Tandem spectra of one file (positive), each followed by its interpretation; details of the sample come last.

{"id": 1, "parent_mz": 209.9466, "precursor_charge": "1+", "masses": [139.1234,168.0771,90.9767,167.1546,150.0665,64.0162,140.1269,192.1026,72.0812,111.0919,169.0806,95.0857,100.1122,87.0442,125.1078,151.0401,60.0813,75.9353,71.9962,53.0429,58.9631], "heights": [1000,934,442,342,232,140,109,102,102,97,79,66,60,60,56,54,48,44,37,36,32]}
Formula: undetermined. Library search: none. RT 405 s.

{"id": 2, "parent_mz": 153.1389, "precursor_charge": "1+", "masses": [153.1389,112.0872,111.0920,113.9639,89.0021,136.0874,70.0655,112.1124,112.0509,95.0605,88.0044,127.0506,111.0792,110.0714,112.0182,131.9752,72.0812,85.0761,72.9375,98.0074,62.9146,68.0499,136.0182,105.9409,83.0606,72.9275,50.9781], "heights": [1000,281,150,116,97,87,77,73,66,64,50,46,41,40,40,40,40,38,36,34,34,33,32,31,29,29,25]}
Ion formula C9H17N2+; adduct and structure open. This scan alone may not settle the call. RT 406 s.

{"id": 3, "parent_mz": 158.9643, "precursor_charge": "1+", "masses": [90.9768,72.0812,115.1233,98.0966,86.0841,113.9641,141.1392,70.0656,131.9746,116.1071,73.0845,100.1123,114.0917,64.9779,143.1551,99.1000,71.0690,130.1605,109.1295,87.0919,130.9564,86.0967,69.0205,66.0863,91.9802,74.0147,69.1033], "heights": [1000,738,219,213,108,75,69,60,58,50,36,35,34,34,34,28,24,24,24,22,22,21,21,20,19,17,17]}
Formula: undetermined. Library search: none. RT 407 s.

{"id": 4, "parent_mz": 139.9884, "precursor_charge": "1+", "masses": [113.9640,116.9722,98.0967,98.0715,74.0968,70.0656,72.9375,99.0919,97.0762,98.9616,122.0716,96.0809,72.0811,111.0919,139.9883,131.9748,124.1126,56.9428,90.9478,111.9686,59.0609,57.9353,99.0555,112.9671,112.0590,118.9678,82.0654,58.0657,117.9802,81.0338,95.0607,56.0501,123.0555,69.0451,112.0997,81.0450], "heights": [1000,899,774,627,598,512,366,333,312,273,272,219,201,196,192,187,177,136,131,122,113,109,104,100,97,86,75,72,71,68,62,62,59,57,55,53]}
Likely inorganic or metal-containing ion. This scan alone may not settle the call. RT 409 s.

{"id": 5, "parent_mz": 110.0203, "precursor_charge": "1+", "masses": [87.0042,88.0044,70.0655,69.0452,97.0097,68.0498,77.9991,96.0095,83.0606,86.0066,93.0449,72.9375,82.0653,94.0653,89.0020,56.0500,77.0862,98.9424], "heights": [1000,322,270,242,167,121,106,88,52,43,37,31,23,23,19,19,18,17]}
Probably not a sample metabolite as such: magnesium adduct ion, MgC2H4N3O+. This scan alone may not settle the call. RT 409 s.

{"id": 6, "parent_mz": 460.2697, "precursor_charge": "1+", "masses": [119.0859,135.0809,184.8896,107.0856,90.9768,346.7891,120.0892,107.9670,193.8785,156.0019,175.8582,392.7366,198.9336,221.2615,74.8812,85.9790,110.0161,69.9915,80.9976,54.0012], "heights": [1000,262,126,102,99,73,62,50,50,47,47,44,43,42,40,40,39,38,38,36], "label": ["C9H11+","C9H11O+","","C8H11+","","","","","","","","","","","","","","","",""]}
Tentative composition C26H38NO6+. This scan alone may not settle the call. RT 413 s.

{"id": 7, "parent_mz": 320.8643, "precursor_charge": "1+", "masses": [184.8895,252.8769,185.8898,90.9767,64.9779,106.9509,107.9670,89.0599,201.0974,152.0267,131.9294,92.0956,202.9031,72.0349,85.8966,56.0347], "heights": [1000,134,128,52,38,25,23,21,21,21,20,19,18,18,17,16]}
Likely inorganic or metal-containing ion. RT 420 s.

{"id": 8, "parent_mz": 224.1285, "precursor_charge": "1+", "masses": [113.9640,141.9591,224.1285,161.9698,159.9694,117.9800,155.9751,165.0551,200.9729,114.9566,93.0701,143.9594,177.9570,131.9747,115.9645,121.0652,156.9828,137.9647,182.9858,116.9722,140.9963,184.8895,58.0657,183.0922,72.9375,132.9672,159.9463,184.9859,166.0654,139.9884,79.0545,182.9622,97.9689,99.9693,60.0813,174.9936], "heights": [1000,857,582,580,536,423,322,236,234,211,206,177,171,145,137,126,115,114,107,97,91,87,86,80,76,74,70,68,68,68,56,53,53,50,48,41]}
Ion formula C12H18NO3+; adduct and structure open. This scan alone may not settle the call. Much of the strong signal is not assigned to this ion. RT 421 s.

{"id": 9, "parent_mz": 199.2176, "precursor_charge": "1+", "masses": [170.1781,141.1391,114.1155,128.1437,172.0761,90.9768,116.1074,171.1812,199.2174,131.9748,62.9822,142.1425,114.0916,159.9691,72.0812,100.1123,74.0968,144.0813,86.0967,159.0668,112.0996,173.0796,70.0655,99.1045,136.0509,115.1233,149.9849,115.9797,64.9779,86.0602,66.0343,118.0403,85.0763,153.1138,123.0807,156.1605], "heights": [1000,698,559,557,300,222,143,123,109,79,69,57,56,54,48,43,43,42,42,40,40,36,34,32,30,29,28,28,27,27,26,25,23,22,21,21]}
By mass alone: 141.1391 C8H17N2+, 128.1437 C8H18N+. Formula candidates: C12H27N2+ (score 0.29, explains 56%). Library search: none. RT 421 s.

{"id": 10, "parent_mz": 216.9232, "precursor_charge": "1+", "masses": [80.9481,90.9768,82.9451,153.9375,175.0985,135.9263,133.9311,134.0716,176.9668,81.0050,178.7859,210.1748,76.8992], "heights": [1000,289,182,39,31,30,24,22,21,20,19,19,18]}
Probably not a sample metabolite as such: salt cluster ion, C2O2ClF3Na3+. RT 425 s.

{"id": 11, "parent_mz": 394.3539, "precursor_charge": "1+", "masses": [89.0599,195.1232,90.9768,133.0864,158.9643,91.8903,65.0872,184.8895,332.2843,246.7925,204.1540,100.9372,387.4635,105.8543,106.8770,71.9432,59.9486,51.9977], "heights": [1000,639,287,252,132,84,83,74,72,70,68,67,67,65,61,55,55,52], "label": ["","C8H19O5+","","","","","","","","","","","","","","","",""]}
[M+NH4]+ of C21H44O5; a weak lead is 2-[2-[2-(2-tridecoxyethoxy)ethoxy]ethoxy]ethanol, CCCCCCCCCCCCCOCCOCCOCCOCCO or something close to it. Likely class: Organooxygen compounds. This scan alone may not settle the call. RT 426 s.
Possible structures for C21H44O5 [M+NH4]+ (probability): 2-[2-[2-(2-tridecoxyethoxy)ethoxy]ethoxy]ethanol, CCCCCCCCCCCCCOCCOCCOCCOCCO 0.58 | not listed 0.42

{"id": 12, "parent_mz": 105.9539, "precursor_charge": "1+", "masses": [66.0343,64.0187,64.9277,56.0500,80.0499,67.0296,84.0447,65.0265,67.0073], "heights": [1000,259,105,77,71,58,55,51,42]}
Formula: undetermined. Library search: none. RT 427 s.

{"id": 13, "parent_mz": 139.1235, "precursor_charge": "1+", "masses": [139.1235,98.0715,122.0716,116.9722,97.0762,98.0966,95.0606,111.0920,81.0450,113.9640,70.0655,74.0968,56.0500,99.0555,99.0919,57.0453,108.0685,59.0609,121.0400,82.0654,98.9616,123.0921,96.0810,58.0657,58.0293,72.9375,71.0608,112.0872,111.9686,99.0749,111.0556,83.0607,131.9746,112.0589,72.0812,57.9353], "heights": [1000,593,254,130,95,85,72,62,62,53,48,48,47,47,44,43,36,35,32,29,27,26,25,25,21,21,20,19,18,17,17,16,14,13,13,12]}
Tentative composition C8H15N2+. This spectrum alone may not be enough to confirm it. RT 431 s.

{"id": 14, "parent_mz": 194.1182, "precursor_charge": "1+", "masses": [194.1183,135.1172,135.0446,58.0657,89.0599,136.0872,111.0920,113.0824,112.0872,154.1090,110.0716,153.1138,151.0980,178.1091,93.0700,60.0449,136.1205,59.0609,137.0826,152.1187,155.0932,107.0857,177.1138,179.0930,124.0874,161.0823,70.0655,148.0869,123.0667,71.0609,149.0827,133.0865,95.0606,114.1028,97.0764,99.0553], "heights": [1000,707,544,276,263,174,164,152,135,133,125,112,110,107,101,98,96,93,91,86,84,82,82,75,74,65,56,56,55,53,53,50,49,48,47,44], "label": ["precursor","C10H15+ (CHNO2 lost)","C8H7O2+ (C3H9N lost)","C3H8N+","","","","","","","","","","","C7H9+","C2H6NO+","","","","","","C8H11+ (C3H5NO2 lost)","","","","","C4H8N+","","","","","","","","",""]}
Tentative composition C11H16NO2+. This scan alone may not settle the call. RT 433 s.
Possible structures (probability): (3-carboxyphenyl)methyl-trimethylazanium, C[N+](C)(C)Cc1cccc(C(=O)O)c1 as [M]+ 0.24 | (4-carboxyphenyl)methyl-trimethylazanium, C[N+](C)(C)Cc1ccc(C(=O)O)cc1 as [M]+ 0.13 | 1,3-Benzodioxolylbutanamine, CCC(N)Cc1ccc2c(c1)OCO2 as [M+H]+ 0.05 | not listed 0.58

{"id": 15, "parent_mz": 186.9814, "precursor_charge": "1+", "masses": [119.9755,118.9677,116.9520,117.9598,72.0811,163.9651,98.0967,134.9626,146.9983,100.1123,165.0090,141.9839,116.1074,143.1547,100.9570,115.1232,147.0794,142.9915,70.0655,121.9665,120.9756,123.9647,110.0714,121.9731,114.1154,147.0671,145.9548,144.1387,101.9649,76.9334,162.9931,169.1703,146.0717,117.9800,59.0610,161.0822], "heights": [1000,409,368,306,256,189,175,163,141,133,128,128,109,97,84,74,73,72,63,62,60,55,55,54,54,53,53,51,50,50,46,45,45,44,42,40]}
Likely inorganic or metal-containing ion. RT 433 s.

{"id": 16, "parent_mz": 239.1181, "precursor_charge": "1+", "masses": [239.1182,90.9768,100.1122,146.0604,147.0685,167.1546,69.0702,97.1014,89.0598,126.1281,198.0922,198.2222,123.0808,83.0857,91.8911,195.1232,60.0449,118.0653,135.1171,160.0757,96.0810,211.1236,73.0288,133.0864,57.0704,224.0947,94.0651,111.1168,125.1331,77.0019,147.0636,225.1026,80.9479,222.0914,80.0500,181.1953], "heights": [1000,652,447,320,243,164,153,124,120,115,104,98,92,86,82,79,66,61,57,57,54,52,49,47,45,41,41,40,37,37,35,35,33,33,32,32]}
Tentative composition C15H15N2O+. This scan alone may not settle the call. RT 435 s.

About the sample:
Mass spectrometer: Q Exactive
Sample: run type: blank
Project: U19 T1000 Serum Untargeted Metabolomics
